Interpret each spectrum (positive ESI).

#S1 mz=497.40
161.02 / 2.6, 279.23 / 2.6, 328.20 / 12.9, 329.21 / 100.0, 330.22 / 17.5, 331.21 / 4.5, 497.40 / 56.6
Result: Best ion formula, uncertain: C28H58NaO3S+. Confidence 0.57. Retention time: 31.6 min.

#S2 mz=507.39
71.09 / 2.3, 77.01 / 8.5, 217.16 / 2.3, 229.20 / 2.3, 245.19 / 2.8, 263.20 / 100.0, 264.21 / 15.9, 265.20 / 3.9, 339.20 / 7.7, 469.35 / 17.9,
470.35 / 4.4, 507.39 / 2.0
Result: Ion C28H59O3S2+, likely [M+H]+ of C28H58O3S2; structure open. This ion alone may not settle the call. Confidence 0.76. Retention time: 31.7 min.

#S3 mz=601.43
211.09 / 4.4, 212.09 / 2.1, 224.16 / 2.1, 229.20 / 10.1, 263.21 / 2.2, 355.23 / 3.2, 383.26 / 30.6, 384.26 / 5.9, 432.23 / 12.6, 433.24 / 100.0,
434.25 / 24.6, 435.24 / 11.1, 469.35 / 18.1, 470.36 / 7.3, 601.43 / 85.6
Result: Ion C32H66NaO4S2+, likely [M+Na]+ of C32H66O4S2; structure open. Confidence 0.79. Retention time: 32.0 min.
Ranked candidates for C32H66O4S2 [M+Na]+: CCCCCCCCCCCCSCCOCCOCCOCCS(=O)CCCCCCCCCCCC (in silico): 17%; something else: 83%

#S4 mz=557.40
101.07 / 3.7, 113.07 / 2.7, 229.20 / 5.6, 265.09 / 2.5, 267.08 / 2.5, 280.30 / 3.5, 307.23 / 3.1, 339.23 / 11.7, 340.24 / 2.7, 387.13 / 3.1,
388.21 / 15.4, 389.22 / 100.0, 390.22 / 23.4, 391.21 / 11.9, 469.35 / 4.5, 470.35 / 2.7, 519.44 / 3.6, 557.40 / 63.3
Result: Main product ions: 389.22 C18H38NaO3S2+, 339.23 C18H36NaO2S+, 229.20 C14H29S+. Best ion formula, uncertain: C30H62NaO3S2+. Confidence 0.57. Retention time: 32.0 min.
Ranked candidates for C30H62O3S2 [M+Na]+: CCCCCCCCCCCCSCCOCCOCCS(=O)CCCCCCCCCCCC (in silico): 13%; something else: 87%

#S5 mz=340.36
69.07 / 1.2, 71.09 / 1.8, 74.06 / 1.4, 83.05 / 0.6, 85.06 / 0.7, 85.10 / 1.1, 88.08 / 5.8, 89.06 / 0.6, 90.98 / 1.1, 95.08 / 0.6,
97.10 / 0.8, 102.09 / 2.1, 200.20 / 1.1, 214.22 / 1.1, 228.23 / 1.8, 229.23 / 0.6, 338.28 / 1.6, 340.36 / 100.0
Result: Fragments: 228.23 C14H30NO+, 102.09 C5H12NO+, 88.08 C4H10NO+, 71.09 C5H11+. [M+H]+ of C22H45NO; probably Docosanamide, CCCCCCCCCCCCCCCCCCCCCC(N)=O or a near isomer. Confidence 0.72. Retention time: 32.1 min.
Ranked candidates for C22H45NO [M+H]+: Docosanamide, CCCCCCCCCCCCCCCCCCCCCC(N)=O: 72%; something else: 28%

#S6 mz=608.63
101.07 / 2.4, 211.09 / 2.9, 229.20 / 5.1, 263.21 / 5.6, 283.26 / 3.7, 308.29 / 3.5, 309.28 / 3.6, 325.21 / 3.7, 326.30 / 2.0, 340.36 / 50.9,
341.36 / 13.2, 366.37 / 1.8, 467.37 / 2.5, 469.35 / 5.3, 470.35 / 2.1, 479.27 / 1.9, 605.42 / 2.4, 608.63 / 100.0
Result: Best ion formula, uncertain: C40H82NO2+. Confidence 0.54. Retention time: 32.2 min.

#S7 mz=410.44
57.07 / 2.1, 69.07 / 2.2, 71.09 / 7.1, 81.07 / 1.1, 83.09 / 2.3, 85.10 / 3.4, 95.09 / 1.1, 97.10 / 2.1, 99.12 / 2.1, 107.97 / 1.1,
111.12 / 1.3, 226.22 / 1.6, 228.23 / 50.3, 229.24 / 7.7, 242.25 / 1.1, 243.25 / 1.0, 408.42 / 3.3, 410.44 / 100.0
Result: Ion C27H56NO+, likely [M+H]+ of C27H55NO; structure open. Confidence 0.74. Retention time: 32.2 min.
Ranked candidates for C27H55NO [M+H]+: N-tridecyltetradecanamide, CCCCCCCCCCCCCNC(=O)CCCCCCCCCCCCC: 38%; something else: 62%

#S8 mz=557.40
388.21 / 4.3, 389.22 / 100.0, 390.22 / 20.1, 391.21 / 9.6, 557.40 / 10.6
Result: Best ion formula, uncertain: C30H62NaO3S2+. Confidence 0.57. Retention time: 32.3 min.
Ranked candidates for C30H62O3S2 [M+Na]+: CCCCCCCCCCCCSCCOCCOCCS(=O)CCCCCCCCCCCC (in silico): 13%; something else: 87%

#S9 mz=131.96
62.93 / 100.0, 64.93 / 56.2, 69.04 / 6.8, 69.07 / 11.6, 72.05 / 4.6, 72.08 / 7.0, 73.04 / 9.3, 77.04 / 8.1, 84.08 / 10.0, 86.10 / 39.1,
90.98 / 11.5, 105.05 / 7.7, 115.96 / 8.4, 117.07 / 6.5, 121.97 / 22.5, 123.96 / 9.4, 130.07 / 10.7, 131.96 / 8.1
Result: Reads as inorganic or metal-containing ion. Confidence 0.80. Retention time: 32.3 min.

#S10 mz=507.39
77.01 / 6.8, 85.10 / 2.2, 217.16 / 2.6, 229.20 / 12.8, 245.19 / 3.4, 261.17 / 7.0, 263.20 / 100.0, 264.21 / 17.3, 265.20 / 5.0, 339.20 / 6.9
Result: Ion C28H59O3S2+, likely [M+H]+ of C28H58O3S2; structure open. This ion alone may not settle the call. Confidence 0.76. Retention time: 32.6 min.

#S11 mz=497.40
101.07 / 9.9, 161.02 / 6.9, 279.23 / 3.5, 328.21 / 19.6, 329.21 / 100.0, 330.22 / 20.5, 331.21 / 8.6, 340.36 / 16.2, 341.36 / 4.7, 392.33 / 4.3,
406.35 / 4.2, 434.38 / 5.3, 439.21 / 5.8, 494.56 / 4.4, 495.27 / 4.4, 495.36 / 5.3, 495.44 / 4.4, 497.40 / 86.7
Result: Best ion formula, uncertain: C28H58NaO3S+. Confidence 0.57. Retention time: 32.6 min.

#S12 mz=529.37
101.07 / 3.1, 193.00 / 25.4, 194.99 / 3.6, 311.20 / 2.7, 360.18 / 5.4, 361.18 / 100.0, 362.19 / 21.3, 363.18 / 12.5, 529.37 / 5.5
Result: Ion C28H58NaO3S2+, likely [M+Na]+ of C28H58O3S2; structure open. Confidence 0.81. Retention time: 32.6 min.
Ranked candidates for C28H58O3S2 [M+Na]+: CCCCCCCCCCCCS(=O)CCOCCS(=O)CCCCCCCCCCCC (in silico): 21%; something else: 79%

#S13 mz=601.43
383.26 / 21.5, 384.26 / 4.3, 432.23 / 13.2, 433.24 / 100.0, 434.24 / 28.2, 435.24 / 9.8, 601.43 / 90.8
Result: Assigned ions: 433.24 C20H42NaO4S2+, 383.26 C20H40NaO3S+. Ion C32H66NaO4S2+, likely [M+Na]+ of C32H66O4S2; structure open. Confidence 0.79. Retention time: 33.0 min.
Ranked candidates for C32H66O4S2 [M+Na]+: CCCCCCCCCCCCSCCOCCOCCOCCS(=O)CCCCCCCCCCCC (in silico): 17%; something else: 83%

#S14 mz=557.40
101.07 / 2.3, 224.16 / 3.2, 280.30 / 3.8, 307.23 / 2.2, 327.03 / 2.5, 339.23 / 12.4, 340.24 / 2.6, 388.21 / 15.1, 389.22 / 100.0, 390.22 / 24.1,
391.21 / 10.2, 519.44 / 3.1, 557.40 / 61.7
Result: Best ion formula, uncertain: C30H62NaO3S2+. Confidence 0.57. Retention time: 33.1 min.
Ranked candidates for C30H62O3S2 [M+Na]+: CCCCCCCCCCCCSCCOCCOCCS(=O)CCCCCCCCCCCC (in silico): 13%; something else: 87%

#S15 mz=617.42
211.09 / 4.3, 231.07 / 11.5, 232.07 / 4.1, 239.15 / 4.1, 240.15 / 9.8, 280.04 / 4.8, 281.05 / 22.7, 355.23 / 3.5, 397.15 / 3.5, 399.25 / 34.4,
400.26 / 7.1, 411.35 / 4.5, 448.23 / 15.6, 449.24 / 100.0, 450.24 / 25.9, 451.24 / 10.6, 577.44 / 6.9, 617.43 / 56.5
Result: Ion C32H66NaO5S2+, likely [M+Na]+ of C32H66O5S2; structure open. Confidence 0.79. Retention time: 33.1 min.
Ranked candidates for C32H66O5S2 [M+Na]+: CCCCCCCCCCCCS(=O)CCOCCOCCOCCS(=O)CCCCCCCCCCCC (in silico): 16%; something else: 84%

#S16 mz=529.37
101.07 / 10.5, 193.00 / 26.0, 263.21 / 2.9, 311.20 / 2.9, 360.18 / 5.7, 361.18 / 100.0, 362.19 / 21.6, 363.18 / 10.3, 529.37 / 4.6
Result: Ion C28H58NaO3S2+, likely [M+Na]+ of C28H58O3S2; structure open. Confidence 0.81. Retention time: 33.4 min.
Ranked candidates for C28H58O3S2 [M+Na]+: CCCCCCCCCCCCS(=O)CCOCCS(=O)CCCCCCCCCCCC (in silico): 21%; something else: 79%

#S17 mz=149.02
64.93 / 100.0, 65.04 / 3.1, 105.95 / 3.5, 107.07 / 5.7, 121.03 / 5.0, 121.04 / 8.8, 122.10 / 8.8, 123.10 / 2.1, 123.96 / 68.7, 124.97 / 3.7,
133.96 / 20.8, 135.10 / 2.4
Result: Composition C8H5O3+; not identified further. Retention time: 33.6 min.

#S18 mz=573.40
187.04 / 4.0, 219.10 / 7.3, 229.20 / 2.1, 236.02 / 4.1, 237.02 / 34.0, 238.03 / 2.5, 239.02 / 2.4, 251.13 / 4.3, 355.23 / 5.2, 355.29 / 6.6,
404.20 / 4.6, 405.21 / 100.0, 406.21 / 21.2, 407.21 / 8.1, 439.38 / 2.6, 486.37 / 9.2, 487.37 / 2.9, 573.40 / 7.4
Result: Assigned ions: 405.21 C18H38NaO4S2+, 355.29 C19H40NaO4+, 355.23 C18H36NaO3S+. Best ion formula, uncertain: C30H62NaO4S2+. Confidence 0.63. Retention time: 33.9 min.

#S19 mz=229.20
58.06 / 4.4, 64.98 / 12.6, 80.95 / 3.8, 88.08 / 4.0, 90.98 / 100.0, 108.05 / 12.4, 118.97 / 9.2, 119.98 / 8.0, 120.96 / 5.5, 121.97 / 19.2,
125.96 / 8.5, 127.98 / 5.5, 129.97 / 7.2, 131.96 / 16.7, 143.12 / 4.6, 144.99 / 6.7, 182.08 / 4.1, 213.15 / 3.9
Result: Best ion formula, uncertain: C14H29S+. This scan alone may not settle the call. Retention time: 34.0 min.

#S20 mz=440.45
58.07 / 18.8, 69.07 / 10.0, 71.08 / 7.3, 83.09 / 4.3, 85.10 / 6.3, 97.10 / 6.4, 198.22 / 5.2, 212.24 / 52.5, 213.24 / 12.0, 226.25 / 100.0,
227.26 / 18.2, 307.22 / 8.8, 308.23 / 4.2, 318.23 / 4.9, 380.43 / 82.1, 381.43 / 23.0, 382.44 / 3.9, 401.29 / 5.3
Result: Fragments: 380.43 C26H54N+, 226.25 C15H32N+. Ion C28H58NO2+, likely [M+H]+ of C28H57NO2; structure open. Confidence 0.88. Retention time: 34.4 min.

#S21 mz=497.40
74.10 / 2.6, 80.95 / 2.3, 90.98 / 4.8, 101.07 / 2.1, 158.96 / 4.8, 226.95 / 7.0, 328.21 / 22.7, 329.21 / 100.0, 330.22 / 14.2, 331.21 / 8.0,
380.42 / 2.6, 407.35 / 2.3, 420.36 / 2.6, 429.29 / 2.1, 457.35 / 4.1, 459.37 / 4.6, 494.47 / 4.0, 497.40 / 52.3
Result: Best ion formula, uncertain: C28H58NaO3S+. Confidence 0.57. Retention time: 34.4 min.

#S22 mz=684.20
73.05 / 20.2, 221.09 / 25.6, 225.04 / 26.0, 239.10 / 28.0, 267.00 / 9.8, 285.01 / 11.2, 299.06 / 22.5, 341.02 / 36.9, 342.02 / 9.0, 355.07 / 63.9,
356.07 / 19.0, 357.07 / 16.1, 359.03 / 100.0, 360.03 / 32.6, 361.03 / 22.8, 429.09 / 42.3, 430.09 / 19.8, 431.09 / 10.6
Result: Reads as siloxane background ion. Confidence 0.95. Retention time: 34.7 min.

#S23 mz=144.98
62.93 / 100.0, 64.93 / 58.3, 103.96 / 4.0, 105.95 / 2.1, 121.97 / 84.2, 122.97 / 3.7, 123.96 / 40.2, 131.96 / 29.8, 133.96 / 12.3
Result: Reads as inorganic or metal-containing ion. Confidence 0.80. Retention time: 36.2 min.

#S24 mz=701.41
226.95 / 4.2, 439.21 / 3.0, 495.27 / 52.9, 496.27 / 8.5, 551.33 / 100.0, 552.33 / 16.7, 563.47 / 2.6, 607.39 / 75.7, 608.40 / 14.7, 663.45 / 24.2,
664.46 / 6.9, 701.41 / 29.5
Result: Likely Tris(2,4-di-tert-butylphenyl)phosphate, CC(C)(C)c1ccc(OP(=O)(Oc2ccc(C(C)(C)C)cc2C(C)(C)C)Oc2ccc(C(C)(C)C)cc2C(C)(C)C)c(C(C)(C)C)c1 (C42H63O4P, [M+K]+). This ion alone may not settle the call. Confidence 0.72. Retention time: 36.6 min.

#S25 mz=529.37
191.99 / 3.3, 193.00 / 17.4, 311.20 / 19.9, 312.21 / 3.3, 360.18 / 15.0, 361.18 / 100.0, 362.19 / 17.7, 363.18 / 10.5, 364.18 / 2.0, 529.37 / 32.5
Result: Ion C28H58NaO3S2+, likely [M+Na]+ of C28H58O3S2; structure open. Confidence 0.81. Retention time: 37.1 min.
Ranked candidates for C28H58O3S2 [M+Na]+: CCCCCCCCCCCCS(=O)CCOCCS(=O)CCCCCCCCCCCC (in silico): 21%; something else: 79%

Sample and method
Mass spectrometer: maXis
Sample metadata: run type: blank
Project: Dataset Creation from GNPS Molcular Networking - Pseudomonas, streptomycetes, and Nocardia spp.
Keywords: paired omics, Pseudomonas, Nocardia, Streptomycetes
MassIVE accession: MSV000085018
